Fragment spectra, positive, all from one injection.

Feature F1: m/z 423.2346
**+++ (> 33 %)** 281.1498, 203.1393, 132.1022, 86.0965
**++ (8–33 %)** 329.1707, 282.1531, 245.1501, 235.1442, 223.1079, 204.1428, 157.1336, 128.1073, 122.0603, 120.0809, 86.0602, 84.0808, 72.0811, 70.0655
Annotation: Small ions: 157.1336 C8H17N2O+, 132.1022 C6H14NO2+, 128.1073 C7H14NO+, 122.0603 C7H8NO+, 120.0809 C8H10N+, 86.0965 C5H12N+, 86.0602 C4H8NO+, 84.0808 C5H10N+, 72.0811 C4H10N+, 70.0655 C4H8N+. Formula candidates: C18H35N2O9+ 0.08. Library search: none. Retention time: 139 s.

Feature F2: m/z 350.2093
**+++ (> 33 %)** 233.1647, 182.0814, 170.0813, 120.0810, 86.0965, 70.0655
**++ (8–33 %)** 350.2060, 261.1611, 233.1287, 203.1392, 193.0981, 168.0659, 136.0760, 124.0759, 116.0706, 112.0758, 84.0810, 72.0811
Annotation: Ion C18H28N3O4+, likely [M+H]+ of C18H27N3O4; structure open. Estimated probability 0.94. Retention time: 142 s.
Peaks:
- 70.0655: C4H8N+
- 72.0811: C4H10N+
- 84.0810: C5H10N+
- 86.0965: C5H12N+
- 112.0758: C6H10NO+
- 116.0706: C5H10NO2+
- 120.0810: C8H10N+
- 124.0759: C7H10NO+
- 136.0760: C8H10NO+
- 168.0659: C8H10NO3+
- 170.0813: C8H12NO3+
- 182.0814: C9H12NO3+
- 193.0981: C10H13N2O2+
- 203.1392: C9H19N2O3+
- 233.1287: C13H17N2O2+
- 233.1647: C14H21N2O+
- 261.1611: C15H21N2O2+ loss of C3H7NO2
- 350.2060: precursor
Possible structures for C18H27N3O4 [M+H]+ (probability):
- 10% Leu-Ala-Phe, CC(C)CC(N)C(=O)NC(C)C(=O)NC(Cc1ccccc1)C(=O)O
- 3% Ile-Ala-Phe, CCC(C)C(N)C(=O)NC(C)C(=O)NC(Cc1ccccc1)C(=O)O
- 87% something else

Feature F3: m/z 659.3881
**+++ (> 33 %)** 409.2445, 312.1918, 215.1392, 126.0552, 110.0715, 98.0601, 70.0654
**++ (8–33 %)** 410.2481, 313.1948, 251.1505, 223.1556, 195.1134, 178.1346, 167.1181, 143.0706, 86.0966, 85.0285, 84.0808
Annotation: [M+H]+ of C32H50N8O7; a weak lead is CC(C)CC(NC(=O)C(N)Cc1cnc[nH]1)C(=O)N1CCCC1C(=O)N1CCCC1C(=O)N1CCCC1C(=O)NC(C(=O)O)C(C)C or something close to it. Class: Polypeptides. Estimated probability 0.52. Retention time: 139 s.
Peaks:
- 70.0654: C4H8N+
- 84.0808: C5H10N+
- 85.0285: C4H5O2+
- 86.0966: C5H12N+
- 98.0601: C5H8NO+
- 110.0715: C5H8N3+
- 126.0552: C6H8NO2+
- 143.0706: C7H11O3+
- 167.1181: C9H15N2O+
- 178.1346: C10H16N3+
- 195.1134: C10H15N2O2+
- 215.1392: C10H19N2O3+
- 223.1556: C11H19N4O+
- 251.1505: C12H19N4O2+
- 312.1918: C15H26N3O4+
- 409.2445: C20H33N4O5+
Possible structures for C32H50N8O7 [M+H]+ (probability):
- 21% CC(C)CC(NC(=O)C(N)Cc1cnc[nH]1)C(=O)N1CCCC1C(=O)N1CCCC1C(=O)N1CCCC1C(=O)NC(C(=O)O)C(C)C
- 10% CCC(C)C(NC(=O)C(N)Cc1cnc[nH]1)C(=O)N1CCCC1C(=O)N1CCCC1C(=O)N1CCCC1C(=O)NC(C(=O)O)C(C)C (in silico)
- 69% something else

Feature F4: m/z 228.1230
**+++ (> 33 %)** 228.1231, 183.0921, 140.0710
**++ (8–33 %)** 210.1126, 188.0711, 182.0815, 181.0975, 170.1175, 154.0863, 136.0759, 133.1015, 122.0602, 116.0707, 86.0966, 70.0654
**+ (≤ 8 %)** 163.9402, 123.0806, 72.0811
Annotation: Ion C11H18NO4+, likely [M+H]+ of C11H17NO4; structure open. Estimated probability 0.82. Retention time: 136 s.
Peaks:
- 70.0654: C4H8N+
- 72.0811: C4H10N+
- 86.0966: C5H12N+
- 116.0707: C5H10NO2+
- 122.0602: C7H8NO+
- 123.0806: C8H11O+
- 133.1015: C10H13+ loss of CH5NO4
- 136.0759: C8H10NO+ loss of C3H8O3
- 140.0710: C7H10NO2+ loss of C4H8O2
- 154.0863: C8H12NO2+ loss of C3H6O2
- 170.1175: C9H16NO2+ loss of C2H2O2
- 182.0815: C9H12NO3+ loss of C2H6O
- 210.1126: C11H16NO3+ loss of H2O
- 228.1231: precursor

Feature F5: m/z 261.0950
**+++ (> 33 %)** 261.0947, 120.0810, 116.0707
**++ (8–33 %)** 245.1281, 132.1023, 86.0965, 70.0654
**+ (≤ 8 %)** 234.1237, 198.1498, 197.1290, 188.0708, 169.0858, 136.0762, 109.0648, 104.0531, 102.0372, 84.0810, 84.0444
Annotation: Small ions: 136.0762 C8H10NO+, 116.0707 C5H10NO2+, 109.0648 C7H9O+, 86.0965 C5H12N+, 84.0810 C5H10N+, 84.0444 C4H6NO+, 70.0654 C4H8N+. Formula: undetermined. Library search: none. Retention time: 137 s.

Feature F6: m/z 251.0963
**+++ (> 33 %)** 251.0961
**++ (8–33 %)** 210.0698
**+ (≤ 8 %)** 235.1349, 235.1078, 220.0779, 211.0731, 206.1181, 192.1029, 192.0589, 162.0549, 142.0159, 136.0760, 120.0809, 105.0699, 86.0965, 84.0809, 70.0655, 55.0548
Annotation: Ion formula C11H15N4OS+; adduct and structure open. A better scan would help confirm this. Estimated probability 0.97. Retention time: 126 s.
Peaks:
- 55.0548: C4H7+
- 70.0655: C4H8N+
- 84.0809: C5H10N+
- 86.0965: C5H12N+
- 105.0699: C8H9+
- 120.0809: C8H10N+
- 136.0760: C8H10NO+
- 192.0589: C9H10N3S+ loss of C2H5NO
- 210.0698: C9H12N3OS+ loss of C2H3N
- 220.0779: C10H12N4S+•
- 251.0961: precursor

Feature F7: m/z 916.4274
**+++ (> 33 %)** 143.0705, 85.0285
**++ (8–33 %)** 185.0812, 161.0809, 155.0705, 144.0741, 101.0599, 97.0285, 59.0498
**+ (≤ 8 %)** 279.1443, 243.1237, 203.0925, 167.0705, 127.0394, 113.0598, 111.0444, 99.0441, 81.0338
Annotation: Small ions: 161.0809 C7H13O4+, 155.0705 C8H11O3+, 143.0705 C7H11O3+, 113.0598 C6H9O2+, 111.0444 C6H7O2+, 101.0599 C5H9O2+, 97.0285 C5H5O2+, 85.0285 C4H5O2+, 59.0498 C3H7O+. Formula: undetermined. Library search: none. Retention time: 132 s.

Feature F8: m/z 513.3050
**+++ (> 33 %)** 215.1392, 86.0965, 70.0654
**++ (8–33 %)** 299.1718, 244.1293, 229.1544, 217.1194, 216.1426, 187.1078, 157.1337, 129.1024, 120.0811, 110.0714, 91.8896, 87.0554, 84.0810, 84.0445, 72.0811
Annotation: Ion C23H41N6O7+, likely [M+H]+ of C23H40N6O7; structure open. Estimated probability 0.89. Retention time: 140 s.
Peaks:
- 70.0654: C4H8N+
- 72.0811: C4H10N+
- 84.0445: C4H6NO+
- 84.0810: C5H10N+
- 86.0965: C5H12N+
- 87.0554: C3H7N2O+
- 110.0714: C5H8N3+
- 120.0811: C8H10N+
- 129.1024: C6H13N2O+
- 157.1337: C8H17N2O+
- 187.1078: C8H15N2O3+
- 215.1392: C10H19N2O3+
- 229.1544: C11H21N2O3+
- 244.1293: C10H18N3O4+
- 299.1718: C13H23N4O4+

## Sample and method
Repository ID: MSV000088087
